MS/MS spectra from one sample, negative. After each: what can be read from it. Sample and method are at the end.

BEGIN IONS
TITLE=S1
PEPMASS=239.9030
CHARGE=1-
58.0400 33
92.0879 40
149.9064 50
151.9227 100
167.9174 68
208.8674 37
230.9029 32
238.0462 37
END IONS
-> Likely inorganic or metal-containing ion. (p = 0.65). RT = 326 s CE 35.

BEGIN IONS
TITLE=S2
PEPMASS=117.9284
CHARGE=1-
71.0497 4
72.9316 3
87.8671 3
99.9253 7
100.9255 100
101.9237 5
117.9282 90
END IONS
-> Likely inorganic or metal-containing ion. A better scan would help confirm this. (p = 0.78). RT = 326 s CE 35.

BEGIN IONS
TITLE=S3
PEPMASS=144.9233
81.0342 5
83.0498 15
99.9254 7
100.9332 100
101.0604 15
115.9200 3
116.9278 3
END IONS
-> Likely inorganic or metal-containing ion. (p = 0.80). RT = 327 s CE 35.

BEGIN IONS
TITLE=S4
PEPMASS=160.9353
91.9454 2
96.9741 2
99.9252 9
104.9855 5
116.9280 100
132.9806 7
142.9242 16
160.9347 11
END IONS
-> Likely inorganic or metal-containing ion. (p = 0.80). RT = 327 s CE 35.

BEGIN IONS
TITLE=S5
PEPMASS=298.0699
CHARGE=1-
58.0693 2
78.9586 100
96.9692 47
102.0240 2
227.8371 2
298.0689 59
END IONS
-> Ion C9H17NO8P-, likely [M-H]- of C9H18NO8P; structure open. (p = 0.87). RT = 327 s CE 35.
Peaks:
- 78.9586: O3P-
- 96.9692: H2O4P-
- 298.0689: precursor
Possible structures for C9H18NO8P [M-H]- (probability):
- Phosphopantothenic acid, CC(C)(COP(=O)(O)O)C(O)C(=O)NCCC(=O)O 37%
- CC(=O)NC1C(O)CC(COP(=O)(O)O)C(O)C1O 11%
- CC(=O)OC1CN(C)C(COP(=O)(O)O)C(O)C1O (in silico) 3%
- other 49%

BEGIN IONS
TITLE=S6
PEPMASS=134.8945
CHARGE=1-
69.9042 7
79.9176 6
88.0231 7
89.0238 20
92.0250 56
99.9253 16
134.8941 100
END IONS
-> Likely inorganic or metal-containing ion. A better scan would help confirm this. (p = 0.78) The spectrum may be mixed. RT = 327 s CE 35.

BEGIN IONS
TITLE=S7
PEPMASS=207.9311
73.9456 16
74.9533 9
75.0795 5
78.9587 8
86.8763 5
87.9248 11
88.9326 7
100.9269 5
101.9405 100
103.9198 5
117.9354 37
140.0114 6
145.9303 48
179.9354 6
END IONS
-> Likely inorganic or metal-containing ion. (p = 0.80). RT = 328 s CE 35.

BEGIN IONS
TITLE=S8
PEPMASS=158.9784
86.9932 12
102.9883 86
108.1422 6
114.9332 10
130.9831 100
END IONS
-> Likely magnesium adduct ion: MgC3H3O6-. (p = 0.86). RT = 328 s CE 35.

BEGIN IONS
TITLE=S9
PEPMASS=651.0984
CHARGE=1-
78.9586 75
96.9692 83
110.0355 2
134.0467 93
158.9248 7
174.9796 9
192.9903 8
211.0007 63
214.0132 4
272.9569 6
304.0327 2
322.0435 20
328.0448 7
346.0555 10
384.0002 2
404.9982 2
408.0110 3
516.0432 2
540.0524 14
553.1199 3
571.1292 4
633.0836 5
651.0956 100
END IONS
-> Ion C19H25N8O14P2-, likely [M-H]- of C19H26N8O14P2; structure open. Likely class: Pyrimidine nucleotides. (p = 0.99). RT = 328 s CE 35.
Peaks:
- 78.9586: O3P-
- 96.9692: H2O4P-
- 134.0467: C5H4N5-
- 571.1292: C19H24N8O11P-
- 633.0836: C19H23N8O13P2-
- 651.0956: precursor
Possible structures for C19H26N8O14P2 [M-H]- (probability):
- Nc1ccn(C2OC(COP(=O)(O)OC3C(CO)OC(n4cnc5c(N)ncnc54)C3O)C(OP(=O)(O)O)C2O)c(=O)n1 17%
- Nc1ccn(C2OC(COP(=O)(O)OC3C(COP(=O)(O)O)OC(n4cnc5c(N)ncnc54)C3O)C(O)C2O)c(=O)n1 6%
- Nc1ccn(C2OC(CO)C(OP(=O)(O)OCC3OC(n4cnc5c(N)ncnc54)C(O)C3OP(=O)(O)O)C2O)c(=O)n1 (in silico) 5%
- Nc1ccn(C2OC(COP(=O)(O)OC3C(CO)OC(n4cnc5c(N)ncnc54)C3OP(=O)(O)O)C(O)C2O)c(=O)n1 4%
- other 68%

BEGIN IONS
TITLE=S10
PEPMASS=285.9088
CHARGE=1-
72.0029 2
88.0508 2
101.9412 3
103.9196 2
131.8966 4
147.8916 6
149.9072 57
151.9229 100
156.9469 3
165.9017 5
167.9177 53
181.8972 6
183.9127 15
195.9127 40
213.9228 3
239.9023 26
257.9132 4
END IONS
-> Likely inorganic or metal-containing ion. (p = 0.80). RT = 329 s CE 35.

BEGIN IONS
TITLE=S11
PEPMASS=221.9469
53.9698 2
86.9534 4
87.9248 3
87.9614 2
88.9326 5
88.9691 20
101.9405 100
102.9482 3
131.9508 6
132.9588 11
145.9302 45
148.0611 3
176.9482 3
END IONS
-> Likely inorganic or metal-containing ion. (p = 0.80). RT = 330 s CE 35.

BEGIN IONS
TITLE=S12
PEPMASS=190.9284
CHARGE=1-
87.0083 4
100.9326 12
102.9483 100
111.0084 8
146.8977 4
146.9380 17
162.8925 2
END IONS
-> Likely inorganic or metal-containing ion. (p = 0.80). RT = 330 s CE 35.

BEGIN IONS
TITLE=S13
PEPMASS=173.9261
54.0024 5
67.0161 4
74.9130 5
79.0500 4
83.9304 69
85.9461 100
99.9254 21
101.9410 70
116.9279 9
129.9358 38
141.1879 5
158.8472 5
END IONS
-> Likely inorganic or metal-containing ion. (p = 0.80). RT = 330 s CE 35.

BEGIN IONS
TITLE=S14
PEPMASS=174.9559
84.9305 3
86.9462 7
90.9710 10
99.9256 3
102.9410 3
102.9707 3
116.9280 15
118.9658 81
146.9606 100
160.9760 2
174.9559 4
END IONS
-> Likely calcium adduct ion: CaC3H3O6-. (p = 0.89). RT = 331 s CE 35.

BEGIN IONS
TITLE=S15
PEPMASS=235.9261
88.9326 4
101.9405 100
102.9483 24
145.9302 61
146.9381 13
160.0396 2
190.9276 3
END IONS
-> Likely inorganic or metal-containing ion. (p = 0.80). RT = 331 s CE 35.

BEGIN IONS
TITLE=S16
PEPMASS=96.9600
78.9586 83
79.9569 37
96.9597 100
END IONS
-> Likely inorganic or metal-containing ion. (p = 0.65). RT = 332 s CE 35.

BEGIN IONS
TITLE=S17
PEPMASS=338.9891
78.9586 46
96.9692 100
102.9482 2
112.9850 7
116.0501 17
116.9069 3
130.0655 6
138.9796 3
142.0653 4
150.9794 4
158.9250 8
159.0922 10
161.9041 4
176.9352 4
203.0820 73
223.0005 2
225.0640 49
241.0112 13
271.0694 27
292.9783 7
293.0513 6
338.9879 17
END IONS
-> Ion C6H13O12P2-, likely [M-H]- of C6H14O12P2; structure open. The spectrum may be mixed. RT = 332 s CE 35.

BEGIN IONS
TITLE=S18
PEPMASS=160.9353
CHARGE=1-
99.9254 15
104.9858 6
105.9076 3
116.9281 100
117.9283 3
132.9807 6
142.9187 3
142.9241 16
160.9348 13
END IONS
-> Likely inorganic or metal-containing ion. (p = 0.80). RT = 332 s CE 35.

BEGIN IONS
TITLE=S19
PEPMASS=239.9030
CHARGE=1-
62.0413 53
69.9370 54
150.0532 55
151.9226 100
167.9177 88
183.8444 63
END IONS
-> Likely inorganic or metal-containing ion. (p = 0.65). RT = 332 s CE 35.

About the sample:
Organism or sample type: Homo sapiens
Instrument: Thermo Fusion Tribrid Orbitrap
Preparation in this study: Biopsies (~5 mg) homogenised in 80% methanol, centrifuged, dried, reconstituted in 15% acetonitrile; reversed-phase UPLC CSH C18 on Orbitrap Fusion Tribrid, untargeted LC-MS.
Sample metadata: treatment: none (non-IBD control); clinical group: non-IBD control; material: colon biopsy; factor: Control; chromatography: Reversed phase; ACQUITY UPLC CSH C18 (100 x 1 mm, 1.7 um)
Study: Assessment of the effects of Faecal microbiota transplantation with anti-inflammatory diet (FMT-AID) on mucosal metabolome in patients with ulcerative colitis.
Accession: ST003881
